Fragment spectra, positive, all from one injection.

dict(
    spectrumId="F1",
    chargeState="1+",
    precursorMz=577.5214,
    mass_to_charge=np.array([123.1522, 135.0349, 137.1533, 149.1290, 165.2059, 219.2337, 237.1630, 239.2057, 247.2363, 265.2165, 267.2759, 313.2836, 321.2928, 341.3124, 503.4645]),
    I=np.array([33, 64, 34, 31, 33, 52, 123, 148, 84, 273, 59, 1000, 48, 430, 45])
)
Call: Tentative composition C37H69O4+. Some main peaks are unassigned, so the spectrum may be mixed. It comes off at 17.5 min.

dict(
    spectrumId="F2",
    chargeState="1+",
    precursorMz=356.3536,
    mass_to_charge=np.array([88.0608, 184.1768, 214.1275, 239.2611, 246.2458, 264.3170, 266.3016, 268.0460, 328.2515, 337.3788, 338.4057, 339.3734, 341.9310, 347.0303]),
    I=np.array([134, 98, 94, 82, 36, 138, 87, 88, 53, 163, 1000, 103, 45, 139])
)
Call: Ion formula C22H46NO2+; adduct and structure open. Some main peaks are unassigned, so the spectrum may be mixed. It comes off at 17.6 min.

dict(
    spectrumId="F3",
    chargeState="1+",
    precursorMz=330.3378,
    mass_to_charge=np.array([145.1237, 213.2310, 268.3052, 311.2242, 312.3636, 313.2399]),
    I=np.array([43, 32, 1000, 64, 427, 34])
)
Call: Tentative composition C20H44NO2+. Some main peaks are unassigned, so the spectrum may be mixed. It comes off at 17.8 min.

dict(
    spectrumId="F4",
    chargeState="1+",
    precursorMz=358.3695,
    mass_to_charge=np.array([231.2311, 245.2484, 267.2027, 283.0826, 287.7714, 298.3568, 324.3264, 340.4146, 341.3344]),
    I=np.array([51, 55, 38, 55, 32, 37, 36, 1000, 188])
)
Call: Ion formula C22H48NO2+; adduct and structure open. Some main peaks are unassigned, so the spectrum may be mixed. It comes off at 18.0 min.

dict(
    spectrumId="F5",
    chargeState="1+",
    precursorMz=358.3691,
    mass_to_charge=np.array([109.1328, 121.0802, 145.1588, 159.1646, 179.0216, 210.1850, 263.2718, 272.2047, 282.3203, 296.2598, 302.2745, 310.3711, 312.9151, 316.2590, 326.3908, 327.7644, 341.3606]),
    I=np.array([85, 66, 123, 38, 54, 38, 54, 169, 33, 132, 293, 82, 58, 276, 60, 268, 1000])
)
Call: Ion formula C22H48NO2+; adduct and structure open. Some main peaks are unassigned, so the spectrum may be mixed. It comes off at 17.7 min.

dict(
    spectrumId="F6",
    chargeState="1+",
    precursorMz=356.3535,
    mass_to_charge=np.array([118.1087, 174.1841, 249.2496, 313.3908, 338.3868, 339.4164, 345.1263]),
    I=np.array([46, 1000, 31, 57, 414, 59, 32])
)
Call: Tentative composition C22H46NO2+. It comes off at 17.9 min.

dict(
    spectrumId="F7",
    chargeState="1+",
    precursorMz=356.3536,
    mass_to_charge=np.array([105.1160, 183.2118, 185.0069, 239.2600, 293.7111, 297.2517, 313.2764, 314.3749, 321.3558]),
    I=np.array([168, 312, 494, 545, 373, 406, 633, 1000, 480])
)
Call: Ion formula C22H46NO2+; adduct and structure open. Some main peaks are unassigned, so the spectrum may be mixed. It comes off at 17.3 min.

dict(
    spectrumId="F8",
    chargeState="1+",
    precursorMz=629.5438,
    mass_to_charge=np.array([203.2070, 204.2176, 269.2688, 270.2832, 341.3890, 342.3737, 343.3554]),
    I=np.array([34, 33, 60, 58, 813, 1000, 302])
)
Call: Tentative composition C41H71O4+. What was isolated is the M+2 isotope of that ion. It comes off at 17.3 min.

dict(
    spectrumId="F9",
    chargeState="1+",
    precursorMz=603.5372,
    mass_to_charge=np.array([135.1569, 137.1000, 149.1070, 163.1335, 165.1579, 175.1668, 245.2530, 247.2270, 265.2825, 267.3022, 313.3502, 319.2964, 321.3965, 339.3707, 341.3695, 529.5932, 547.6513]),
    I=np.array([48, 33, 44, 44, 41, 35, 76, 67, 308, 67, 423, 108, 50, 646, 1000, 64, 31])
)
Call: Tentative composition C39H71O4+. Some main peaks are unassigned, so the spectrum may be mixed. It comes off at 17.7 min.

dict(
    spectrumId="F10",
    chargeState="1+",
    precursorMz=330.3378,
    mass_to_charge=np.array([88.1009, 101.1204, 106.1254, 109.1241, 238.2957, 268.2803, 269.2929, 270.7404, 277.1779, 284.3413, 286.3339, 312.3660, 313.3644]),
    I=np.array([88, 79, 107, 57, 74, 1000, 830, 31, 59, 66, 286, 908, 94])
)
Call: Tentative composition C20H44NO2+. Some main peaks are unassigned, so the spectrum may be mixed. It comes off at 18.0 min.

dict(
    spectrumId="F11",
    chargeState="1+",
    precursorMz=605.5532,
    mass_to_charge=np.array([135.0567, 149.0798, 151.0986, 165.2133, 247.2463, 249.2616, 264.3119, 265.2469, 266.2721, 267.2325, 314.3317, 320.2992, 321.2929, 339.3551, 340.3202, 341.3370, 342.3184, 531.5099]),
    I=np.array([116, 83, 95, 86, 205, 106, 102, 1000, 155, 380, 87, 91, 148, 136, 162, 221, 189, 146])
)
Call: Tentative composition C39H73O4+. This scan alone may not settle the call. Some main peaks are unassigned, so the spectrum may be mixed. It comes off at 17.7 min.

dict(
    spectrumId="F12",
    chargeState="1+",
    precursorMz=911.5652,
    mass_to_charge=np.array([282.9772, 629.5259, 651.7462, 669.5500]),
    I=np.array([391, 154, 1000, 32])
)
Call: Tentative composition C47H85NaO13P+. This scan alone may not settle the call. Some main peaks are unassigned, so the spectrum may be mixed. It comes off at 18.0 min.

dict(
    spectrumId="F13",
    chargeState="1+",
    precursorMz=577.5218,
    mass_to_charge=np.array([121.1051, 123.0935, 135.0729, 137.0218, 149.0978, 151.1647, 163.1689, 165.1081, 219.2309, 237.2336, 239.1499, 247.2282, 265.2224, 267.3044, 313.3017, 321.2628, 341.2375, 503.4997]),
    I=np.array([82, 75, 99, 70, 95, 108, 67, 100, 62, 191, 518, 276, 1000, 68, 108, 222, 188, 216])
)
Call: Ion formula C37H69O4+; adduct and structure open. This scan alone may not settle the call. Some main peaks are unassigned, so the spectrum may be mixed. It comes off at 17.3 min.

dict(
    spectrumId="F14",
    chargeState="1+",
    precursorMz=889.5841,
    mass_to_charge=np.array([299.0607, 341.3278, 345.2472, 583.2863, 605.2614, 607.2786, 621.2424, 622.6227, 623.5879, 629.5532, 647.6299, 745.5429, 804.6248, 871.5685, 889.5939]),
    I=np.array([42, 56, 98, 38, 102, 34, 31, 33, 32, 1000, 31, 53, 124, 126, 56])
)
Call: Likely formula C47H85O13P ([M+H]+, ion C47H86O13P+). Class: Glycerophospholipids. It comes off at 18.0 min.
Assigned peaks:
- 629.5532 C41H73O4+
- 745.5429 C41H78O9P+
- 889.5939 C47H86O13P+ precursor

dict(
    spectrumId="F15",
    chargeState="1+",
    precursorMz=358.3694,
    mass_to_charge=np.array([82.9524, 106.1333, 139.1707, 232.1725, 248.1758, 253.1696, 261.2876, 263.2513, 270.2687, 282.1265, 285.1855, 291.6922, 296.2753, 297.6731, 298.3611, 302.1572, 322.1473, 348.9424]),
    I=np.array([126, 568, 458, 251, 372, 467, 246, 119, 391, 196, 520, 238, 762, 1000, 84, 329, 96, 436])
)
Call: Tentative composition C22H48NO2+. Some main peaks are unassigned, so the spectrum may be mixed. It comes off at 17.4 min.

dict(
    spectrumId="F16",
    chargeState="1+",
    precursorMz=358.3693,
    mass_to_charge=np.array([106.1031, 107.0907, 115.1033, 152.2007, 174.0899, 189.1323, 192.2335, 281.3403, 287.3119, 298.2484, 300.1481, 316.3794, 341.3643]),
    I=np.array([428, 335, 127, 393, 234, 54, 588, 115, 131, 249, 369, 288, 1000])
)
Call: Tentative composition C22H48NO2+. It comes off at 17.9 min.

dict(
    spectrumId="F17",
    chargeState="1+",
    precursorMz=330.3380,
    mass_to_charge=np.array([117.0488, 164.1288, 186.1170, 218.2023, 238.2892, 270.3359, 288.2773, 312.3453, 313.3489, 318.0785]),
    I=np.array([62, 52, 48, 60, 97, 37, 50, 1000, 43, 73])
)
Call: Tentative composition C20H44NO2+. Some main peaks are unassigned, so the spectrum may be mixed. It comes off at 18.3 min.

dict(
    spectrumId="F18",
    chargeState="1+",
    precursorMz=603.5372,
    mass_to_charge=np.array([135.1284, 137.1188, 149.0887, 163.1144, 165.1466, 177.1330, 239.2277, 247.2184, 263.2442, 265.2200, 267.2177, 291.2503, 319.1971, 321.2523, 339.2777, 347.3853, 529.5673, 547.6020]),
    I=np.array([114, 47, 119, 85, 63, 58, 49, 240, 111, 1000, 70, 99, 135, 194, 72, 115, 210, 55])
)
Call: Tentative composition C39H71O4+. This scan alone may not settle the call. Some main peaks are unassigned, so the spectrum may be mixed. It comes off at 17.4 min.

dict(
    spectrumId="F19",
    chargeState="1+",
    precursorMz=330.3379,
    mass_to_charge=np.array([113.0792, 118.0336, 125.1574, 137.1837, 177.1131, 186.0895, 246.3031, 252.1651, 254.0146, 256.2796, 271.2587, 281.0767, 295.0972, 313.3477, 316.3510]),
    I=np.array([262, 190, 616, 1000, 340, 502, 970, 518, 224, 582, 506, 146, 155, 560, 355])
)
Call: Tentative composition C20H44NO2+. Some main peaks are unassigned, so the spectrum may be mixed. It comes off at 17.5 min.

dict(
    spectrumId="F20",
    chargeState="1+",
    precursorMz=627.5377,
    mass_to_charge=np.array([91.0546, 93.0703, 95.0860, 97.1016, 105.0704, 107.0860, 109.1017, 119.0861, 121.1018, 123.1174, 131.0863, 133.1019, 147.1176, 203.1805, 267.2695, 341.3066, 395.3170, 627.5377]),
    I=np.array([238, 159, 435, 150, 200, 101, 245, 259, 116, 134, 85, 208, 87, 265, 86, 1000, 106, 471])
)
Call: Tentative composition C41H71O4+. It comes off at 17.3 min.
Assigned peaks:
- 91.0546 C7H7+
- 93.0703 C7H9+
- 95.0860 C7H11+
- 97.1016 C7H13+
- 105.0704 C8H9+
- 107.0860 C8H11+
- 109.1017 C8H13+
- 119.0861 C9H11+
- 121.1018 C9H13+
- 123.1174 C9H15+
- 131.0863 C10H11+
- 133.1019 C10H13+
- 147.1176 C11H15+
- 203.1805 C15H23+
- 267.2695 C18H35O+
- 341.3066 C21H41O3+
- 395.3170 C24H43O4+
- 627.5377 C41H71O4+ precursor

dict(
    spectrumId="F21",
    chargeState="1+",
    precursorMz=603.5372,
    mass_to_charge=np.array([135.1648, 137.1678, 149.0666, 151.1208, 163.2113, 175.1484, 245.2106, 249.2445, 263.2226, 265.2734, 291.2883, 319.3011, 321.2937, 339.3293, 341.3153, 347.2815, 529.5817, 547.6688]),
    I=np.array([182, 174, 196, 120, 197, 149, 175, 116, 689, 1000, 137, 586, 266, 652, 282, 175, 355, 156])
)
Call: Tentative composition C39H71O4+. Some main peaks are unassigned, so the spectrum may be mixed. It comes off at 17.5 min.

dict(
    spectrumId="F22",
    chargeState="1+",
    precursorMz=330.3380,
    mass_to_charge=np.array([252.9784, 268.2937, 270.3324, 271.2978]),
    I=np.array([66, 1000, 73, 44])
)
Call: Tentative composition C20H44NO2+. Some main peaks are unassigned, so the spectrum may be mixed. It comes off at 17.4 min.

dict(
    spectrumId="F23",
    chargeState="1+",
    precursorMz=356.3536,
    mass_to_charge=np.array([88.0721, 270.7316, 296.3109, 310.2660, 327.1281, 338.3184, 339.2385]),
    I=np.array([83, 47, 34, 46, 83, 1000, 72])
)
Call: Ion formula C22H46NO2+; adduct and structure open. This scan alone may not settle the call. It comes off at 17.8 min.

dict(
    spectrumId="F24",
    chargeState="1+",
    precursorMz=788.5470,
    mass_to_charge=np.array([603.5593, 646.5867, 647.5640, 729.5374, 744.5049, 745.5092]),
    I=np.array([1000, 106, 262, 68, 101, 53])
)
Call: Tentative composition C42H79NO10P+. This scan alone may not settle the call. It comes off at 18.3 min.
Assigned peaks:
- 603.5593 C36H75O6+
- 647.5640 C41H75O5+

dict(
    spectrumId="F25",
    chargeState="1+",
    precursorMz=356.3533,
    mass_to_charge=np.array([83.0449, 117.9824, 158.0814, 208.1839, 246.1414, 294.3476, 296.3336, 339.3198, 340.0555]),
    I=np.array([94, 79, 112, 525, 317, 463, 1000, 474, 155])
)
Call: Ion formula C22H46NO2+; adduct and structure open. Some main peaks are unassigned, so the spectrum may be mixed. It comes off at 18.1 min.

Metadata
Organism: Homo sapiens
Acquired on: LTQ Orbitrap Velos
Study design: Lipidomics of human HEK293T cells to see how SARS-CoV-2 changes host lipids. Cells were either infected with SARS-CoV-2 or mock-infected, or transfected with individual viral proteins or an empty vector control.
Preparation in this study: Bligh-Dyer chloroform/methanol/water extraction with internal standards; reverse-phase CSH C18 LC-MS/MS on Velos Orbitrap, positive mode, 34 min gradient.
Sample metadata: time: 48 h; material: cells; strain: HEK293T; treatment: GFP plasmid
Title: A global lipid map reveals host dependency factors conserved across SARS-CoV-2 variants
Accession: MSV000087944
